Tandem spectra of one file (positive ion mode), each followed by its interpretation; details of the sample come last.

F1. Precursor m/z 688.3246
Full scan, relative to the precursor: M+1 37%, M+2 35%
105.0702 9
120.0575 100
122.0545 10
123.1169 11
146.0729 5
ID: Small ions: 105.0702 C8H9+. No formula scored well. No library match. RT = 378 s Collision energy 30.

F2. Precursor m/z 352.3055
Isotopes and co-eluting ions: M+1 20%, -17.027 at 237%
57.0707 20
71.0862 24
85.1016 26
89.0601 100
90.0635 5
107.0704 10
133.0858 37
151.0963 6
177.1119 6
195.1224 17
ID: [M+NH4]+ of C18H38O5; a weak lead is 2-[2-[2-(2-decoxyethoxy)ethoxy]ethoxy]ethanol, CCCCCCCCCCOCCOCCOCCOCCO or something close to it. Likely class: Organooxygen compounds. Confidence 0.58. RT = 379 s Collision energy 30.
Candidates for C18H38O5 [M+NH4]+, with the chance of each: 2-[2-[2-(2-decoxyethoxy)ethoxy]ethoxy]ethanol, CCCCCCCCCCOCCOCCOCCOCCO, p=58% | 2-[2-[2-[2-(8-methylnonoxy)ethoxy]ethoxy]ethoxy]ethanol, CC(C)CCCCCCCOCCOCCOCCOCCO, p=8% | not listed, p=34%
Peak assignments: 195.1224 C8H19O5+ | 151.0963 C6H15O4+ | 107.0704 C4H11O3+ | 85.1016 C6H13+ | 71.0862 C5H11+ | 57.0707 C4H9+

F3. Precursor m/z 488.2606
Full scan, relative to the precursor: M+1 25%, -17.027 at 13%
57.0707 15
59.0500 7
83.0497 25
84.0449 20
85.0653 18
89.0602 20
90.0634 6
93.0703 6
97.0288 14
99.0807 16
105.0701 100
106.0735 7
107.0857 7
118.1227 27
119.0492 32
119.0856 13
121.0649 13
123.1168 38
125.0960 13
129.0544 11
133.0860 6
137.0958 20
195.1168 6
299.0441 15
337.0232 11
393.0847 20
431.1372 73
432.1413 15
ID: Small ions: 133.0860 C6H13O3+, 125.0960 C8H13O+, 121.0649 C8H9O+, 119.0856 C9H11+, 118.1227 C6H16NO+, 107.0857 C8H11+, 105.0701 C8H9+, 99.0807 C6H11O+, 97.0288 C5H5O2+, 93.0703 C7H9+, 89.0602 C4H9O2+, 85.0653 C5H9O+, 84.0449 C4H6NO+, 83.0497 C5H7O+. Often a marker: 89.0602 (polyethylene glycol unit), 84.0449 (glutamate or glutamine fragment); isomers are possible. No formula scored well. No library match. RT = 380 s Collision energy 30.

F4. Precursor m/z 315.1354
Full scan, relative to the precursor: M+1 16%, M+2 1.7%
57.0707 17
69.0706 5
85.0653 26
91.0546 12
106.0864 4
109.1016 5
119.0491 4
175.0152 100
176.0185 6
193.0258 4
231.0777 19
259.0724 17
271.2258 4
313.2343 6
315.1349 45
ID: Losses from the precursor: C4H8 to 259.0724. Tentative formulas, best first: C15H24O5P+ (65% of fragment height). Top candidate: [M+H]+ of C15H23O5P. Assuming C15H24O5P+: assigned ions: 231.0777 C10H16O4P+, 193.0258 C6H10O5P+, 175.0152 C6H8O4P+, 119.0491 C8H7O+, 109.1016 C8H13+, 91.0546 C7H7+, 85.0653 C5H9O+, 69.0706 C5H9+, 57.0707 C4H9+. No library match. RT = 380 s Collision energy 30.

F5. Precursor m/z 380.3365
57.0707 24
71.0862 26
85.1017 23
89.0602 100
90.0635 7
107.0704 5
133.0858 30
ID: [M+NH4]+ of C20H42O5; probably 3,6,9,12-Tetraoxatetracosan-1-ol, CCCCCCCCCCCCOCCOCCOCCOCCO or a near isomer. Likely class: Organooxygen compounds. Confidence 0.80. The spectrum may be mixed. RT = 381 s Collision energy 30.
Candidates for C20H42O5 [M+NH4]+, with the chance of each: 3,6,9,12-Tetraoxatetracosan-1-ol, CCCCCCCCCCCCOCCOCCOCCOCCO, p=80% | 2-[2-[2-[2-(5-methylundecoxy)ethoxy]ethoxy]ethoxy]ethanol, CCCCCCC(C)CCCCOCCOCCOCCOCCO, p=5% | not listed, p=15%
Peak assignments: 107.0704 C4H11O3+ | 85.1017 C6H13+ | 71.0862 C5H11+ | 57.0707 C4H9+

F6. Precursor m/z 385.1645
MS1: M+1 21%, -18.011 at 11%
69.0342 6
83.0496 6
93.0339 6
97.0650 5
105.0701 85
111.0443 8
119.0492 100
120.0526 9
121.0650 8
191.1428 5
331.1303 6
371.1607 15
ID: Ion C22H25O6+, likely [M+H]+ of C22H24O6; structure open. Confidence 0.85. RT = 381 s Collision energy 30.
Peak assignments: 191.1428 C13H19O+ | 121.0650 C8H9O+ | 119.0492 C8H7O+ | 111.0443 C6H7O2+ | 105.0701 C8H9+ | 97.0650 C6H9O+ | 93.0339 C6H5O+ | 83.0496 C5H7O+ | 69.0342 C4H5O+

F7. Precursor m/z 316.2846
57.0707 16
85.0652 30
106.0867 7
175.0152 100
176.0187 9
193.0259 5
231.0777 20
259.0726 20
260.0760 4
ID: Best ion formula, uncertain: C18H38NO3+. Much of the strong signal is not assigned to this ion. The spectrum may be mixed. RT = 381 s Collision energy 30.

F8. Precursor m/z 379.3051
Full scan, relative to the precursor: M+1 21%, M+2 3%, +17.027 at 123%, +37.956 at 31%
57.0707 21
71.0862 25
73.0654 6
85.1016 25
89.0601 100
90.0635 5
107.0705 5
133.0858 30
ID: [M+H]+ of C20H42O6; a weak lead is 2-[2-[2-[2-(2-decoxyethoxy)ethoxy]ethoxy]ethoxy]ethanol, CCCCCCCCCCOCCOCCOCCOCCOCCO or something close to it. Confidence 0.63. RT = 382 s Collision energy 30.
Candidates for C20H42O6 [M+H]+, with the chance of each: 2-[2-[2-[2-(2-decoxyethoxy)ethoxy]ethoxy]ethoxy]ethanol, CCCCCCCCCCOCCOCCOCCOCCOCCO, p=63% | CCCCCCC(C)CCOCCOCCOCCOCCOCCO, p=3% | not listed, p=34%
Peak assignments: 133.0858 C6H13O3+ | 107.0705 C4H11O3+ | 89.0601 C4H9O2+ | 85.1016 C6H13+ | 73.0654 C4H9O+ | 71.0862 C5H11+ | 57.0707 C4H9+

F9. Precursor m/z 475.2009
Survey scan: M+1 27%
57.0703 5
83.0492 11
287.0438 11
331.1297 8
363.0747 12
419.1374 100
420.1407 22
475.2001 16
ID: Small ions: 83.0492 C5H7O+, 57.0703 C4H9+. No formula scored well. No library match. RT = 382 s Collision energy 30.

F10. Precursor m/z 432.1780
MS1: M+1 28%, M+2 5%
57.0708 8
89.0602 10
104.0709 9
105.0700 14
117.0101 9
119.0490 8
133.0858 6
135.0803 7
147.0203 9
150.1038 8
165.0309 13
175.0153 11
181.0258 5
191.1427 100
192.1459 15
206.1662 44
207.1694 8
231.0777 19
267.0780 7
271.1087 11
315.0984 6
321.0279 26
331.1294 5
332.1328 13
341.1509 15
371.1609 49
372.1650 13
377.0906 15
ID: Small ions: 135.0803 C9H11O+, 133.0858 C6H13O3+, 105.0700 C8H9+, 104.0709 C4H10NO2+, 89.0602 C4H9O2+. No formula scored well. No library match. RT = 382 s Collision energy 30.

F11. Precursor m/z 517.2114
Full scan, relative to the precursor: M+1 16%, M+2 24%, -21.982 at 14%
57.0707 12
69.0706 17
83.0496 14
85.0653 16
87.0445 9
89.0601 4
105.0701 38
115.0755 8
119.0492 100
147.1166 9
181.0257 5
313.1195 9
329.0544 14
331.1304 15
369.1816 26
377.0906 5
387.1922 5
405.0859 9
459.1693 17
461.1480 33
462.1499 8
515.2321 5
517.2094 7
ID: Small ions: 147.1166 C11H15+, 115.0755 C6H11O2+, 105.0701 C8H9+, 87.0445 C4H7O2+, 85.0653 C5H9O+, 83.0496 C5H7O+, 69.0706 C5H9+. No formula scored well. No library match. RT = 383 s Collision energy 30.

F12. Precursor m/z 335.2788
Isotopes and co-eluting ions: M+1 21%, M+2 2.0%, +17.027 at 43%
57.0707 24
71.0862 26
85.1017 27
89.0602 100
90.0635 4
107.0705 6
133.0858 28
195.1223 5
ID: [M+H]+ of C18H38O5; a weak lead is 2-[2-[2-(2-decoxyethoxy)ethoxy]ethoxy]ethanol, CCCCCCCCCCOCCOCCOCCOCCO or something close to it. Likely class: Organooxygen compounds. Confidence 0.70. RT = 383 s Collision energy 30.
Candidates for C18H38O5 [M+H]+, with the chance of each: 2-[2-[2-(2-decoxyethoxy)ethoxy]ethoxy]ethanol, CCCCCCCCCCOCCOCCOCCOCCO, p=70% | not listed, p=30%
Peak assignments: 195.1223 C8H19O5+ | 107.0705 C4H11O3+ | 85.1017 C6H13+ | 71.0862 C5H11+ | 57.0707 C4H9+

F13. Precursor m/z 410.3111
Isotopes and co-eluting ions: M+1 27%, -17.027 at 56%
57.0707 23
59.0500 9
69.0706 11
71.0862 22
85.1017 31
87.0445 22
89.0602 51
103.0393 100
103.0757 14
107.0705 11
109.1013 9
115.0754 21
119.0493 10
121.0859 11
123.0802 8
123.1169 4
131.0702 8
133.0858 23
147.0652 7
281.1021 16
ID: [M+NH4]+ of C20H40O7; a weak lead is 2-[2-[2-[2-(2-decoxyethoxy)ethoxy]ethoxy]ethoxy]acetic acid, CCCCCCCCCCOCCOCCOCCOCCOCC(=O)O or something close to it. Likely class: Carboxylic acids and derivatives. Confidence 0.55. RT = 384 s Collision energy 30.
Candidates for C20H40O7 [M+NH4]+, with the chance of each: 2-[2-[2-[2-(2-decoxyethoxy)ethoxy]ethoxy]ethoxy]acetic acid, CCCCCCCCCCOCCOCCOCCOCCOCC(=O)O, p=55% | not listed, p=45%
Peak assignments: 147.0652 C6H11O4+ | 133.0858 C6H13O3+ | 131.0702 C6H11O3+ | 123.0802 C8H11O+ | 121.0859 C5H13O3+ | 119.0493 C8H7O+ | 115.0754 C6H11O2+ | 109.1013 C8H13+ | 107.0705 C4H11O3+ | 103.0757 C5H11O2+ | 103.0393 C4H7O3+ | 89.0602 C4H9O2+ | 87.0445 C4H7O2+ | 85.1017 C6H13+ | 71.0862 C5H11+ | 69.0706 C5H9+ | 59.0500 C3H7O+ | 57.0707 C4H9+

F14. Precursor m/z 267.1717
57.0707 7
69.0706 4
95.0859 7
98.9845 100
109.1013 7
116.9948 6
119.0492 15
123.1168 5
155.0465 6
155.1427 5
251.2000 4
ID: Ion C12H28O4P+, likely [M+H]+ of C12H27O4P; structure open. Confidence 0.87. The spectrum may be mixed. RT = 384 s Collision energy 30.
Candidates for C12H27O4P [M+H]+, with the chance of each: Tributyl phosphate, CCCCOP(=O)(OCCCC)OCCCC, p=30% | Triisobutyl phosphate, CC(C)COP(=O)(OCC(C)C)OCC(C)C, p=5% | not listed, p=65%
Peak assignments: 155.1427 C10H19O+ | 155.0465 C4H12O4P+ | 109.1013 C8H13+ | 98.9845 H4O4P+ | 95.0859 C7H11+ | 69.0706 C5H9+ | 57.0707 C4H9+

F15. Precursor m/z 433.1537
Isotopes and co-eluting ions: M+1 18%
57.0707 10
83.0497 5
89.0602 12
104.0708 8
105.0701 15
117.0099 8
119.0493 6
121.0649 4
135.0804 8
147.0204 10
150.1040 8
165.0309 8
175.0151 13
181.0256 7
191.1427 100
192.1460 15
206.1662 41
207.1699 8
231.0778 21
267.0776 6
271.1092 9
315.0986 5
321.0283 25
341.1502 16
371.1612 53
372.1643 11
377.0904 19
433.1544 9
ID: Small ions: 135.0804 C9H11O+, 105.0701 C8H9+, 104.0708 C4H10NO2+, 89.0602 C4H9O2+. No formula scored well. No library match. RT = 386 s Collision energy 30.

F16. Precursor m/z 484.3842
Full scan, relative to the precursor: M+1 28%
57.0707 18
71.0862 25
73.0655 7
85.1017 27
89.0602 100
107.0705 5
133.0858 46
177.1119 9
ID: [M+NH4]+ of C24H50O8; a weak lead is CCCCCCCCCCOCCOCCOCCOCCOCCOCCOCCO or something close to it. Confidence 0.67. RT = 386 s Collision energy 30.
Candidates for C24H50O8 [M+NH4]+, with the chance of each: CCCCCCCCCCOCCOCCOCCOCCOCCOCCOCCO, p=67% | not listed, p=33%
Peak assignments: 177.1119 C8H17O4+ | 133.0858 C6H13O3+ | 107.0705 C4H11O3+ | 89.0602 C4H9O2+ | 85.1017 C6H13+ | 73.0655 C4H9O+ | 71.0862 C5H11+ | 57.0707 C4H9+

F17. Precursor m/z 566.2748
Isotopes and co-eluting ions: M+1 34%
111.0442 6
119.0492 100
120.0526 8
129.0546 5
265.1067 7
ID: Ion C32H40NO8+, likely [M+NH4]+ of C32H36O8; structure open. Confidence 0.83. RT = 386 s Collision energy 30.
Peak assignments: 265.1067 C14H17O5+ | 129.0546 C6H9O3+ | 119.0492 C8H7O+ | 111.0442 C6H7O2+

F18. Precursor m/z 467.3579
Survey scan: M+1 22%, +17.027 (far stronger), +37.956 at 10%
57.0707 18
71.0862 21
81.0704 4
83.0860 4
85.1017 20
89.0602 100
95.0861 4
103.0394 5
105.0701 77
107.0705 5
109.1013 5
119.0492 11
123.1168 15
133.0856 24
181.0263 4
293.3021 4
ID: Best ion formula, uncertain: C24H51O8+. Another ion of the same compound would help confirm this. Confidence 0.66. RT = 387 s Collision energy 30.
Peak assignments: 133.0856 C6H13O3+ | 119.0492 C8H7O+ | 109.1013 C8H13+ | 107.0705 C4H11O3+ | 105.0701 C8H9+ | 103.0394 C4H7O3+ | 95.0861 C7H11+ | 89.0602 C4H9O2+ | 85.1017 C6H13+ | 83.0860 C6H11+ | 81.0704 C6H9+ | 71.0862 C5H11+ | 57.0707 C4H9+

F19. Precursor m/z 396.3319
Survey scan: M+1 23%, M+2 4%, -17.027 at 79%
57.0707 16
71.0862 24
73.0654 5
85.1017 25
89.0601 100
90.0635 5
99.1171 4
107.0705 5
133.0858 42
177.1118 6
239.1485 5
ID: [M+NH4]+ of C20H42O6; a weak lead is 2-[2-[2-[2-(2-decoxyethoxy)ethoxy]ethoxy]ethoxy]ethanol, CCCCCCCCCCOCCOCCOCCOCCOCCO or something close to it. Likely class: Organooxygen compounds. Confidence 0.53. RT = 387 s Collision energy 30.
Candidates for C20H42O6 [M+NH4]+, with the chance of each: 2-[2-[2-[2-(2-decoxyethoxy)ethoxy]ethoxy]ethoxy]ethanol, CCCCCCCCCCOCCOCCOCCOCCOCCO, p=53% | CCCCC(C)CCCCOCCOCCOCCOCCOCCO, p=6% | CCCCCCC(C)CCOCCOCCOCCOCCOCCO, p=5% | CC(C)CCCCCCCOCCOCCOCCOCCOCCO, p=4% | CCCCCC(C)CCCOCCOCCOCCOCCOCCO, p=4% | not listed, p=28%
Peak assignments: 239.1485 C10H23O6+ | 177.1118 C8H17O4+ | 133.0858 C6H13O3+ | 107.0705 C4H11O3+ | 99.1171 C7H15+ | 89.0601 C4H9O2+ | 85.1017 C6H13+ | 73.0654 C4H9O+ | 71.0862 C5H11+ | 57.0707 C4H9+

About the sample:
Organism: Cricetulus griseus
MS platform: Thermo Q Exactive Orbitrap
This injection: extract: acidified chloroform/methanol (1:2); material: Golgi membrane from CHO cells; Golgi membrane sample; chromatography: Reversed phase; ACQUITY BEH C8 column (2.1 × 100 mm, 1.7 µm)
Study: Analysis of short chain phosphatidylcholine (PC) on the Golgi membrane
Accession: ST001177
